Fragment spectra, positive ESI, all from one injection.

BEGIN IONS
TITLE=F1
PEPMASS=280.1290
91.055 18 C7H7+
103.054 12 C8H7+
105.071 4
107.048 6
120.081 100 C8H10N+
121.082 7
129.069 3
130.066 11 C9H8N+
131.049 8 C9H7O+
132.080 12 C9H10N+
136.061 19 C4H10NO4+
144.078 4
147.091 6 C9H11N2+
149.062 3
154.064 3
157.066 10 C11H9O+
162.037 3
172.076 17 C11H10NO+
175.087 46 C10H11N2O+
176.088 5
177.105 9
178.083 7 C5H12N3O4+
182.060 21 C12H8NO+
183.067 4
200.069 48
201.073 5
221.092 10 C11H13N2O3+
246.076 5
END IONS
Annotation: [M+H]+ of C13H17N3O4; probably asparaginyl-phenylalanine, NC(=O)CC(N)C(=O)NC(Cc1ccccc1)C(=O)O or a near isomer. (p = 0.78). tR 0.9 min.
Ranked candidates for C13H17N3O4 [M+H]+: asparaginyl-phenylalanine, NC(=O)CC(N)C(=O)NC(Cc1ccccc1)C(=O)O, p=78% | something else, p=22%

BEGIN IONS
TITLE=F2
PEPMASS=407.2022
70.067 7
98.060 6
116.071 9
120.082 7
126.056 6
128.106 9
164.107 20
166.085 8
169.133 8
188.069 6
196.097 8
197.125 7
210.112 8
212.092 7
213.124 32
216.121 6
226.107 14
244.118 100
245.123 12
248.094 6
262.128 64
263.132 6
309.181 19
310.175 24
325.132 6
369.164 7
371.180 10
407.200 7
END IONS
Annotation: Low-mass fragments fit 164.107 C10H14NO+, 116.071 C5H10NO2+. Tentative formulas, best first: C17H31N2O9+, score 0.47. tR 0.9 min.

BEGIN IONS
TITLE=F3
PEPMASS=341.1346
130.066 33 C9H8N+
132.080 5
133.072 3
136.076 12 C8H10NO+
148.062 3
153.066 10 C7H9N2O2+
155.082 26 C7H11N2O2+
156.087 2
159.094 3
161.070 2
163.088 6 C9H11N2O+
170.062 11
177.057 5
189.065 15
191.081 13 C10H11N2O2+
207.076 100 C10H11N2O3+
208.081 6
239.116 3
249.087 3
256.144 2
283.153 2
284.140 43
285.139 3
305.109 2
323.125 14 C15H19N2O6+
324.123 3
326.160 5
341.138 2 C15H21N2O7+ precursor
END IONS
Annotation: Ion C15H21N2O7+, likely [M+H]+ of C15H20N2O7; structure open. (p = 0.83). tR 1.0 min.
Ranked candidates for C15H20N2O7 [M+H]+: Cc1cc2[nH]c(=O)c(=O)n(CC(O)C(O)C(O)CO)c2cc1CO (in silico), p=14% | something else, p=86%

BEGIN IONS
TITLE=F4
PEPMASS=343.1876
130.065 84 C9H8N+
131.069 5
132.081 8 C9H10N+
136.076 12 C8H10NO+
148.062 4 C6H6N5+
152.085 4
153.066 20 C7H9N2O2+
154.074 6
155.082 58 C7H11N2O2+
156.085 7
157.077 5 C10H9N2+
159.089 7 C5H11N4O2+
161.070 5
170.061 21 C11H8NO+
185.103 4
189.066 12 C10H9N2O2+
191.079 6
197.105 4
207.076 59 C8H9N5O2+•
208.077 8
283.159 5
284.141 100 C16H18N3O2+
285.143 14
297.134 5
298.164 5
323.124 8
326.159 10
343.189 45 C17H23N6O2+ precursor
END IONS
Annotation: [M+H]+ of C17H22N6O2; a weak lead is NC(N)=NCCCC1NC(=O)C(Cc2c[nH]c3ccccc23)NC1=O or something close to it. (p = 0.51). tR 1.1 min.
Ranked candidates for C17H22N6O2 [M+H]+: NC(N)=NCCCC1NC(=O)C(Cc2c[nH]c3ccccc23)NC1=O, p=51% | something else, p=49%

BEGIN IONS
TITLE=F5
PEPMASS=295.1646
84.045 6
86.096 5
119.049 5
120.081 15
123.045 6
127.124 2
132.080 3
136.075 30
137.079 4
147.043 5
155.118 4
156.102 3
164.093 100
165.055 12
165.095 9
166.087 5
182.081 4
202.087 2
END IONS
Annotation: Composition C15H23N2O4+; not identified further. tR 1.1 min.

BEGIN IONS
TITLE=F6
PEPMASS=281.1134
120.081 100 C8H10N+
121.082 10
130.063 10
132.083 15
134.022 5
136.079 7
142.020 8
162.040 5 C5H8NO5+
163.038 12
166.088 14
178.037 6
END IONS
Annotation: Tentative composition C13H17N2O5+. The call may need more than this one scan. (p = 0.65). tR 1.2 min.
Ranked candidates for C13H16N2O5 [M+H]+: beta-aspartyl-phenylalanine, NC(CC(=O)NC(Cc1ccccc1)C(=O)O)C(=O)O, p=7% | Asp-Phe, NC(CC(=O)O)C(=O)NC(Cc1ccccc1)C(=O)O, p=5% | something else, p=88%

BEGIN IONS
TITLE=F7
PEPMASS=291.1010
58.998 7
71.051 16
76.022 11 C2H6NS+
84.045 22 C4H6NO+
86.097 9 C5H12N+
86.989 7
113.060 13 C6H9O2+
116.017 51 C4H6NOS+
119.048 10
123.043 22
130.085 17
131.090 6
136.075 100 C8H10NO+
137.078 6
144.014 17
144.079 5
147.035 7
156.083 8
162.023 56 C5H8NO3S+
163.024 6
164.072 8 C9H10NO2+
165.054 37 C9H9O3+
172.087 6
179.048 12
182.081 18 C9H12NO3+
200.075 10 C9H14NO2S+
205.097 14 C11H13N2O2+
247.114 6
END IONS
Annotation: Tentatively CC=CSCC(NC(=O)CCC(N)C(=O)O)C(=O)O (C11H18N2O5S, [M+H]+). Class: Carboxylic acids and derivatives. This scan alone may not settle the call. (p = 0.53). tR 1.3 min.
Ranked candidates for C11H18N2O5S [M+H]+: CC=CSCC(NC(=O)CCC(N)C(=O)O)C(=O)O, p=53% | something else, p=47%

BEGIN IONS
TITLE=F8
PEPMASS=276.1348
84.046 10 C4H6NO+
91.055 3
103.056 2
120.081 100 C8H10N+
121.027 5
121.084 8
122.097 7 C8H12N+
140.106 37 C8H14NO+
144.083 2
166.977 2
186.091 12 C12H12NO+
203.118 2
231.113 19 C13H15N2O2+
232.113 3
259.107 4
END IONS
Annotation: Composition C14H18N3O3+; not identified further. This scan alone may not settle the call. (p = 0.98). tR 1.3 min.
Ranked candidates for C14H17N3O3 [M+H]+: Cyclo(S-Phe-S-Gln), NC(=O)CCC1NC(=O)C(Cc2ccccc2)NC1=O, p=30% | something else, p=70%

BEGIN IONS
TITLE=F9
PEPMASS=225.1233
80.049 2
82.068 2
84.082 6 C5H10N+
86.098 2
116.071 4 C5H10NO2+
119.073 3
120.081 4
130.087 2
134.097 100 C9H12N+
135.098 11
161.107 17 C10H13N2+
197.131 2
END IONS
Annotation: Tentative composition C11H17N2O3+. (p = 0.63). tR 1.3 min.

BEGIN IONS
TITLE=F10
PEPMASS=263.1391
70.066 24 C4H8N+
86.100 4
89.039 5 C7H5+
91.056 4
117.034 7 C8H5O+
120.081 11 C8H10N+
121.029 13 C7H5O2+
133.032 5
134.036 9
135.045 6 C8H7O2+
142.125 7
145.030 9 C9H5O2+
146.064 5
149.059 16
163.038 6
177.055 100 C10H9O3+
178.057 6
197.130 10
246.170 5
END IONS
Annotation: Ion C14H19N2O3+, likely [M+H]+ of C14H18N2O3; structure open. (p = 0.71). tR 1.4 min.
Ranked candidates for C14H18N2O3 [M+H]+: COc1ccc(C=CC(=O)N2CCNCC2)cc1O, p=19% | something else, p=81%

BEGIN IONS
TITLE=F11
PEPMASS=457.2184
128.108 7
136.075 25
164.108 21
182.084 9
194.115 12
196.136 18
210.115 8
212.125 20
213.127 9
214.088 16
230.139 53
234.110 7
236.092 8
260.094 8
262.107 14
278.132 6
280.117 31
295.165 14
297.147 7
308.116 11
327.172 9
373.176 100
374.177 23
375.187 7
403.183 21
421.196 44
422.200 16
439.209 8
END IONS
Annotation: Losses from the precursor: C6H10O5 to 295.165. Low-mass fragments fit 164.108 C10H14NO+, 128.108 C7H14NO+. tR 1.4 min.

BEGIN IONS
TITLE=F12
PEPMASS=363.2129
98.097 6 C6H12N+
128.108 8 C7H14NO+
136.077 9 C8H10NO+
144.076 12
150.091 31 C9H12NO+
152.108 14 C9H14NO+
156.089 8
164.109 18
168.103 19 C9H14NO2+
172.076 7 C11H10NO+
182.064 8
182.119 20
183.091 6
186.113 58 C9H16NO3+
187.117 6
188.071 9 C11H10NO2+
200.129 100 C10H18NO3+
201.134 18
204.120 14
218.139 33 C10H20NO4+
228.121 8
230.084 6
263.175 8 C15H23N2O2+
307.167 12
309.183 29
325.179 10
327.193 7 C16H27N2O5+
345.109 10
END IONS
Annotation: Ion C16H31N2O7+, likely [M+H]+ of C16H30N2O7; structure open. (p = 0.86). tR 1.4 min.

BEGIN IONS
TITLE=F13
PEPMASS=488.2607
70.067 5
86.098 5
116.070 12
164.107 7 C10H14NO+
194.115 10 C6H16N3O4+
211.109 5
212.128 32 C11H18NO3+
213.124 66 C10H17N2O3+
214.126 10
217.138 6
230.139 100 C11H20NO4+
235.086 7
245.114 11 C10H17N2O5+
248.146 12
261.160 18 C15H21N2O2+
291.167 11
309.182 42 C16H25N2O4+
310.190 12 C16H26N2O4+•
319.163 6
337.172 10
339.162 8
404.216 21 C18H32N2O8+•
405.216 10
434.227 15 C19H34N2O9+•
435.234 9 C19H35N2O9+
452.240 26 C22H34N3O7+
453.245 7
486.145 6
END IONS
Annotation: Ion C22H38N3O9+, likely [M+H]+ of C22H37N3O9; structure open. (p = 0.81). tR 1.4 min.
Ranked candidates for C22H37N3O9 [M+H]+: CC(C)CC(NCC(=O)C(O)C(O)C(O)CO)C(=O)N1CCCC1C(=O)N1CCCC1C(=O)O (in silico), p=9% | CCC(C)C(NCC(=O)C(O)C(O)C(O)CO)C(=O)N1CCCC1C(=O)N1CCCC1C(=O)O (in silico), p=5% | something else, p=86%

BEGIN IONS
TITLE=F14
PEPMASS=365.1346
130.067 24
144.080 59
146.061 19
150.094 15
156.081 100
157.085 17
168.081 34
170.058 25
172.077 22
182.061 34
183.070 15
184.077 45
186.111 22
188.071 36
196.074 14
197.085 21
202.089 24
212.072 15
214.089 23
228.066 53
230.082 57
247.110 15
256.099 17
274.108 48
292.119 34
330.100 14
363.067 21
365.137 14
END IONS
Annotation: Low-mass fragments fit 156.081 C11H10N+. tR 1.4 min.

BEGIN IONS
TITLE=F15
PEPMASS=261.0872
115.054 4 C9H7+
118.066 2
142.065 22 C10H8N+
143.068 2
145.077 7 C9H9N2+
160.075 2
170.060 100 C11H8NO+
171.064 11
188.071 34 C11H10NO2+
189.075 3
END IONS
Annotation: Tentatively O=C(O)C1Cc2c([nH]c3ccccc23)C(C(=O)O)N1 (C13H12N2O4, [M+H]+). (p = 0.59). tR 1.5 min.
Ranked candidates for C13H12N2O4 [M+H]+: O=C(O)C1Cc2c([nH]c3ccccc23)C(C(=O)O)N1, p=59% | something else, p=41%

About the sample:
Source given for the study: food metagenome
Instrument: maXis
Preparation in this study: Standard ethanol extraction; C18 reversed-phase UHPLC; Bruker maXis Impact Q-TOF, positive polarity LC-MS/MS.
Material: grape
Extract: ethanol
Method: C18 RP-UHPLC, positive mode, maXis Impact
Dataset: GFOP - Food - Plate12 fruit vegetable
